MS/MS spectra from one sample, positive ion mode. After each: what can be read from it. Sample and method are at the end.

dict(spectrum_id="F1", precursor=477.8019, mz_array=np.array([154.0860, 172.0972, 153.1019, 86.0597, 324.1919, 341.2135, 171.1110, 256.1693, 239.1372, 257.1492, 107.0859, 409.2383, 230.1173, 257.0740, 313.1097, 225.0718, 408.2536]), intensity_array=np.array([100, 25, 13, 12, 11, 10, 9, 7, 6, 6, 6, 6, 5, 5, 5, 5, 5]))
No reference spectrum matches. No confident formula. By mass alone: 172.0972 C8H14NO3+, 154.0860 C8H12NO2+, 107.0859 C8H11+, 86.0597 C4H8NO+. Retention time: 166 s.

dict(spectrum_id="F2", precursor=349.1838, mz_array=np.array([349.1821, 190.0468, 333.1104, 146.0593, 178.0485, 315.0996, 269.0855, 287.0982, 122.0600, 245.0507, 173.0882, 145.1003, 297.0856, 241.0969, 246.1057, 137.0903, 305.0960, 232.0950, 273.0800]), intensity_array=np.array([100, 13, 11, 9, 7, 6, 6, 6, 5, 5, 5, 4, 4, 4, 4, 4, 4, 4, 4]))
Best ion formula, uncertain: C14H30NaO8+. This ion alone may not settle the call. Retention time: 167 s.

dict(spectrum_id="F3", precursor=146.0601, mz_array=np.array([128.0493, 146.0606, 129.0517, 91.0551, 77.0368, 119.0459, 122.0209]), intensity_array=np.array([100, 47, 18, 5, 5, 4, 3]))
Composition C9H8NO+; not identified further. A better scan would help confirm this. (p = 0.98). Retention time: 183 s.
Peaks: 146.0606 = precursor | 128.0493 = C9H6N+ | 91.0551 = C7H7+

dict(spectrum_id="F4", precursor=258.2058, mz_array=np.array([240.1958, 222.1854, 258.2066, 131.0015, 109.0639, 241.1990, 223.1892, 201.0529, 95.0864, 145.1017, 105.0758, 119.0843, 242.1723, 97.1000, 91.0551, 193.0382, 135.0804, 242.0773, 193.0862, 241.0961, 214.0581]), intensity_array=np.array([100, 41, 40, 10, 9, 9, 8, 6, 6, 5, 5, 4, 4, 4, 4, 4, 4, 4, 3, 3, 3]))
Composition C14H28NO3+; not identified further. A better scan would help confirm this. (p = 0.93). Retention time: 184 s.
Peaks: 258.2066 = precursor | 240.1958 = C14H26NO2+ | 222.1854 = C14H24NO+ | 145.1017 = C11H13+ | 109.0639 = C7H9O+ | 95.0864 = C7H11+ | 91.0551 = C7H7+

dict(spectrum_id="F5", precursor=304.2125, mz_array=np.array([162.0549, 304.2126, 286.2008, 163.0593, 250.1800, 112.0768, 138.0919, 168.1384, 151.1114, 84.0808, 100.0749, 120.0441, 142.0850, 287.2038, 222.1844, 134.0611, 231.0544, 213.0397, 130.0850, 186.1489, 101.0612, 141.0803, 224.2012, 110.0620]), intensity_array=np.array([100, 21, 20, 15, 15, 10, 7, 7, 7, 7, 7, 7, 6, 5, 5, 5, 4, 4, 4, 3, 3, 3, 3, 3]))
C15H30NO5+; most likely C15H29NO5 as [M+H]+. No structure assigned. Retention time: 185 s.

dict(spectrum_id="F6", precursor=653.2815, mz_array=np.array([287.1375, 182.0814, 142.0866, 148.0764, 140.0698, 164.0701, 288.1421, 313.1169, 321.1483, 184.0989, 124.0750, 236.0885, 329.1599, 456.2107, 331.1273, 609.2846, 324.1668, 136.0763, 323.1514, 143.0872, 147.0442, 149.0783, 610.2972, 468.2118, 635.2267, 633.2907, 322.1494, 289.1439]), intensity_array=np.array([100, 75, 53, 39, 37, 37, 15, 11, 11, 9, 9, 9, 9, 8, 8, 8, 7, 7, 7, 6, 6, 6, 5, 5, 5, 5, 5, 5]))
Best ion formula, uncertain: C33H41N4O10+. (p = 0.52). Retention time: 189 s.
Peaks: 468.2118 = C25H30N3O6+ | 323.1514 = C18H19N4O2+ | 321.1483 = C21H21O3+ | 313.1169 = C14H19NO7+• | 287.1375 = C13H21NO6+• | 236.0885 = C7H14N3O6+ | 182.0814 = C9H12NO3+ | 164.0701 = C9H10NO2+ | 148.0764 = C9H10NO+ | 147.0442 = C9H7O2+ | 142.0866 = C7H12NO2+ | 140.0698 = C7H10NO2+ | 136.0763 = C8H10NO+ | 124.0750 = C7H10NO+

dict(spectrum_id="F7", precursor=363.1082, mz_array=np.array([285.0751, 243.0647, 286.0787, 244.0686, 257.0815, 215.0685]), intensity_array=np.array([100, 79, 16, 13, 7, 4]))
C18H19O8+; most likely C18H18O8 as [M+H]+. No structure assigned. (p = 0.86). Retention time: 191 s.
Peaks: 285.0751 = C16H13O5+ | 257.0815 = C15H13O4+ | 243.0647 = C14H11O4+

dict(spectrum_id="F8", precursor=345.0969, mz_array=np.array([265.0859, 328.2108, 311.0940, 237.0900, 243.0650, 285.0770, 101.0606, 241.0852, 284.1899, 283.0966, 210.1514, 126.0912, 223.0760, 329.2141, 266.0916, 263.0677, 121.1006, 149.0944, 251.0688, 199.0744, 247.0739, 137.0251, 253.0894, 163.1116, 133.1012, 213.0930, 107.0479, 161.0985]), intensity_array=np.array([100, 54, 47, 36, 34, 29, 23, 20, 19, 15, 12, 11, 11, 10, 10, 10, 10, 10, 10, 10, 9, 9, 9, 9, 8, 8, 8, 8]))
Best ion formula, uncertain: C18H17O7+. A better scan would help confirm this. (p = 0.76). Retention time: 191 s.
Peaks: 285.0770 = C16H13O5+ | 283.0966 = C17H15O4+ | 265.0859 = C17H13O3+ | 243.0650 = C14H11O4+ | 241.0852 = C15H13O3+ | 223.0760 = C15H11O2+ | 133.1012 = C10H13+ | 101.0606 = C5H9O2+

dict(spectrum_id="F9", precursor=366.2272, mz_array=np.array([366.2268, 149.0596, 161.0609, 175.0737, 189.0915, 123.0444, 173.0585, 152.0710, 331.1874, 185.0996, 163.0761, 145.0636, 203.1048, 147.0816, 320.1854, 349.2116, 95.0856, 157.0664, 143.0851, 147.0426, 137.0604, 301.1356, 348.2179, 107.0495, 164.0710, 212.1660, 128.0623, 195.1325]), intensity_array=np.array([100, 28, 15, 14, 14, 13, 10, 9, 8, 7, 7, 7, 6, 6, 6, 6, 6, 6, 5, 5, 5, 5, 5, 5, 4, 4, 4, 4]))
Composition C20H32NO5+; not identified further. A better scan would help confirm this. Retention time: 197 s.

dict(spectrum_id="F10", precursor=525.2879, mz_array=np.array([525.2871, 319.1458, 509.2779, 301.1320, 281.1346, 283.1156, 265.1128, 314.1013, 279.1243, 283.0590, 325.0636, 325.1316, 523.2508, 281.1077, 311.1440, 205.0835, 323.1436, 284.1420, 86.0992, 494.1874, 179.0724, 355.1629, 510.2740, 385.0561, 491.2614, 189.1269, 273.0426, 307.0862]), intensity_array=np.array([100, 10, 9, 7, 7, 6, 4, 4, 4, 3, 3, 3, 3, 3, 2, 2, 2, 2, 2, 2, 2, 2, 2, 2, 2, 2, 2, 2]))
Best ion formula, uncertain: C22H46NaO12+. This ion alone may not settle the call. Retention time: 198 s.

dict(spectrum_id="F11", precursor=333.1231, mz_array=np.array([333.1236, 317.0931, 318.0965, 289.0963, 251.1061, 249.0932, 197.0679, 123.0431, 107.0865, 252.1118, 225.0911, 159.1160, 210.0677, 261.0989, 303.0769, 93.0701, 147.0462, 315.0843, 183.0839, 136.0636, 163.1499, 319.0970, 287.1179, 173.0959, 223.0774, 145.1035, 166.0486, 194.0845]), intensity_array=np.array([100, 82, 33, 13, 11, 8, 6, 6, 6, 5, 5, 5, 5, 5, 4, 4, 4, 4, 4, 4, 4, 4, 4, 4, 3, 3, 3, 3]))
C20H17N2O3+; most likely C20H16N2O3 as [M+H]+. No structure assigned. A better scan would help confirm this. (p = 0.83). Retention time: 198 s.
Peaks: 333.1236 = precursor | 317.0931 = C19H13N2O3+ | 303.0769 = C18H11N2O3+ | 289.0963 = C18H13N2O2+ | 287.1179 = C19H15N2O+ | 251.1061 = C17H15O2+ | 225.0911 = C15H13O2+ | 173.0959 = C12H13O+ | 107.0865 = C8H11+ | 93.0701 = C7H9+

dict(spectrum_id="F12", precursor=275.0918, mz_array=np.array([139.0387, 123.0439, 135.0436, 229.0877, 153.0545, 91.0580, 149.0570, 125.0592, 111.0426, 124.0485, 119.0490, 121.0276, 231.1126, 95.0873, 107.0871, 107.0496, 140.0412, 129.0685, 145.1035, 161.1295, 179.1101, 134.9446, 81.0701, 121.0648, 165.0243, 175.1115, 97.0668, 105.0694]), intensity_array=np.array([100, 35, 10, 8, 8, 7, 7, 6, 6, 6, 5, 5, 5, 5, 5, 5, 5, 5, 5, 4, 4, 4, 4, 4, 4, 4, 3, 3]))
C15H15O5+; most likely C15H14O5 as [M+H]+. No structure assigned. A better scan would help confirm this. (p = 0.86). Retention time: 204 s.
Candidates for C15H14O5 [M+H]+, with the chance of each: Afzelechin, Oc1ccc(C2Oc3cc(O)cc(O)c3CC2O)cc1: 12% | Oc1ccc(C2OC2Cc2cc(O)cc(O)c2O)cc1: 3% | other: 85%
Peaks: 153.0545 = C8H9O3+ | 139.0387 = C7H7O3+ | 135.0436 = C8H7O2+ | 125.0592 = C7H9O2+ | 121.0276 = C7H5O2+ | 119.0490 = C8H7O+ | 107.0496 = C7H7O+

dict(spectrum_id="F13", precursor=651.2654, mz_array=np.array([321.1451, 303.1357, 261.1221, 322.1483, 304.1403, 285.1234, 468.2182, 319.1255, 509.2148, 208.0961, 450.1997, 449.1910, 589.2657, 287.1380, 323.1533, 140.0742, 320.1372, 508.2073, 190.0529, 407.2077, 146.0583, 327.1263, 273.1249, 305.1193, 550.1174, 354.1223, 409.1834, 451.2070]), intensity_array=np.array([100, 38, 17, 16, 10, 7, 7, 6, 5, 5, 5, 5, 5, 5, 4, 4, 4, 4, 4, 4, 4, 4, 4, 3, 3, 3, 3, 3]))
Best ion formula, uncertain: C33H39N4O10+. (p = 0.64). Retention time: 206 s.
Peaks: 589.2657 = C32H37N4O7+ | 509.2148 = C24H33N2O10+ | 508.2073 = C27H30N3O7+ | 468.2182 = C30H30NO4+ | 449.1910 = C22H29N2O8+ | 321.1451 = C16H21N2O5+ | 319.1255 = C11H19N4O7+ | 303.1357 = C19H17N3O+• | 285.1234 = C16H17N2O3+ | 208.0961 = C11H14NO3+

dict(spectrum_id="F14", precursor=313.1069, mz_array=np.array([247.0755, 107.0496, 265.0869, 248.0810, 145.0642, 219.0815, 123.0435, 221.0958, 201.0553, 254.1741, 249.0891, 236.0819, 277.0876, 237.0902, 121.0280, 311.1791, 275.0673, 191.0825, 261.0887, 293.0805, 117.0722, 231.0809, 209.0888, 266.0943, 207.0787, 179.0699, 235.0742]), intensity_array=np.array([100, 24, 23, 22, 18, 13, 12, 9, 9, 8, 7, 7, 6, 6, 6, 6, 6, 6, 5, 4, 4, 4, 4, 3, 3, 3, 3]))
C18H17O5+; most likely C18H16O5 as [M+H]+. No structure assigned. (p = 0.78). Retention time: 208 s.
Peaks: 265.0869 = C17H13O3+ | 247.0755 = C17H11O2+ | 237.0902 = C16H13O2+ | 221.0958 = C16H13O+ | 219.0815 = C16H11O+ | 201.0553 = C12H9O3+ | 145.0642 = C10H9O+ | 121.0280 = C7H5O2+ | 107.0496 = C7H7O+

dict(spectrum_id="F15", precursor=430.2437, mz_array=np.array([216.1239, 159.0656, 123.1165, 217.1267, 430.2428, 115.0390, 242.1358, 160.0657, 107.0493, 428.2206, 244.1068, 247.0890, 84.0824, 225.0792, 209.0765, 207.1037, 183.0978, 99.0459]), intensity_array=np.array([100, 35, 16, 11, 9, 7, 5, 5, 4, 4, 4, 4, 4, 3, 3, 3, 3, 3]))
[M+H]+ of C21H35NO8, probably COC(=O)CCC(=O)OCCN1C(C)(C)CC(OC(=O)CCC(=O)OC)CC1(C)C. (p = 0.75). Retention time: 211 s.
Candidates for C21H35NO8 [M+H]+, with the chance of each: COC(=O)CCC(=O)OCCN1C(C)(C)CC(OC(=O)CCC(=O)OC)CC1(C)C: 75% | other: 25%
Peaks: 430.2428 = precursor | 216.1239 = C10H18NO4+ | 159.0656 = C7H11O4+ | 123.1165 = C9H15+ | 115.0390 = C5H7O3+ | 107.0493 = C7H7O+

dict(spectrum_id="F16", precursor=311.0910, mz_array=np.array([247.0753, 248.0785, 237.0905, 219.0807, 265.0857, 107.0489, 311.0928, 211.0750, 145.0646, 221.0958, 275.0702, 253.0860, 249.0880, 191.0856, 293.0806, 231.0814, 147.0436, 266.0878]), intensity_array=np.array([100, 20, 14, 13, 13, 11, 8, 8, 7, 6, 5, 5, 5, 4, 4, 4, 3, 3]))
C18H15O5+; most likely C18H14O5 as [M+H]+. No structure assigned. (p = 0.88). Retention time: 211 s.
Peaks: 311.0928 = precursor | 275.0702 = C18H11O3+ | 265.0857 = C17H13O3+ | 253.0860 = C16H13O3+ | 247.0753 = C17H11O2+ | 237.0905 = C16H13O2+ | 221.0958 = C16H13O+ | 219.0807 = C16H11O+ | 211.0750 = C14H11O2+ | 191.0856 = C15H11+ | 145.0646 = C10H9O+ | 107.0489 = C7H7O+

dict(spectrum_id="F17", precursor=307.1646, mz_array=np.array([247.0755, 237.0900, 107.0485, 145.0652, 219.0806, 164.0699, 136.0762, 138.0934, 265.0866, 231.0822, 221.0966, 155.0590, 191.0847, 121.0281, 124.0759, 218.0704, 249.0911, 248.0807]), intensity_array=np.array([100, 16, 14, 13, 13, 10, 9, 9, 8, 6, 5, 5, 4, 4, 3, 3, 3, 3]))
Composition C16H23N2O4+; not identified further. A better scan would help confirm this. Some main peaks are unassigned, so the spectrum may be mixed. Retention time: 211 s.

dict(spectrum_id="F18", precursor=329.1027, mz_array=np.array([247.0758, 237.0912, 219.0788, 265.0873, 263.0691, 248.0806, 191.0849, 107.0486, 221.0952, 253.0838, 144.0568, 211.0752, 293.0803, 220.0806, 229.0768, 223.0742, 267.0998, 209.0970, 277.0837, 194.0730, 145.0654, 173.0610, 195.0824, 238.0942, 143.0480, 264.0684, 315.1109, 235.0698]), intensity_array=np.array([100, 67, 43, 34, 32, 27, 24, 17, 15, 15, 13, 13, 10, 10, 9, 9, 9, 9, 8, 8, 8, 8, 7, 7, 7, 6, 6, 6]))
C18H17O6+; most likely C18H16O6 as [M+H]+. No structure assigned. (p = 0.90). Retention time: 213 s.
Peaks: 293.0803 = C18H13O4+ | 247.0758 = C17H11O2+ | 237.0912 = C16H13O2+ | 221.0952 = C16H13O+ | 211.0752 = C14H11O2+ | 209.0970 = C15H13O+ | 191.0849 = C15H11+ | 145.0654 = C10H9O+ | 144.0568 = C10H8O+• | 107.0486 = C7H7O+

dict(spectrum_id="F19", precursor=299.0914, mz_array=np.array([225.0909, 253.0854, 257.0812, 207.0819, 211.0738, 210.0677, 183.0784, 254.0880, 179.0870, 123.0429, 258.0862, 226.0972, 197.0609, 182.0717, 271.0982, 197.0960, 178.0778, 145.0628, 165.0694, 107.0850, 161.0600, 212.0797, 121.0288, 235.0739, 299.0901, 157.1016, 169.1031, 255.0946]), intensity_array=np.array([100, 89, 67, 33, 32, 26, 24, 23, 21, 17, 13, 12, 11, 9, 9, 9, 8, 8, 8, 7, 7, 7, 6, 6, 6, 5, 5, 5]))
Composition C17H15O5+; not identified further. A better scan would help confirm this. (p = 0.98). Retention time: 214 s.
Candidates for C17H14O5 [M+H]+, with the chance of each: Eutypoid D, O=C1OCC(Cc2ccc(O)cc2)=C1c1cc(O)cc(O)c1: 17% | O=C1C=C(c2ccc(O)cc2O)C(Cc2ccc(O)cc2)O1: 7% | O=C1OC(Cc2ccc(O)cc2)C(c2ccc(O)cc2)=C1O: 4% | O=C1OCC(Cc2cc(O)cc(O)c2)=C1c1ccc(O)cc1: 4% | Ornatipolide, O=C1Cc2ccc(cc2)Oc2cc(ccc2O)CCOC1=O: 3% | other: 65%
Peaks: 299.0901 = precursor | 257.0812 = C15H13O4+ | 253.0854 = C16H13O3+ | 225.0909 = C15H13O2+ | 210.0677 = C14H10O2+• | 197.0960 = C14H13O+ | 165.0694 = C13H9+ | 161.0600 = C10H9O2+ | 121.0288 = C7H5O2+

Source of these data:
Species: Ceratotherium simum simum
Mass spectrometer: maXis
Study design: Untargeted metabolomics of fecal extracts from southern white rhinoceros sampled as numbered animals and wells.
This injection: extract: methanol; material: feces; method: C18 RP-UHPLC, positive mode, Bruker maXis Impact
Project: SD Zoo - TheWilds - Maxis
Accession: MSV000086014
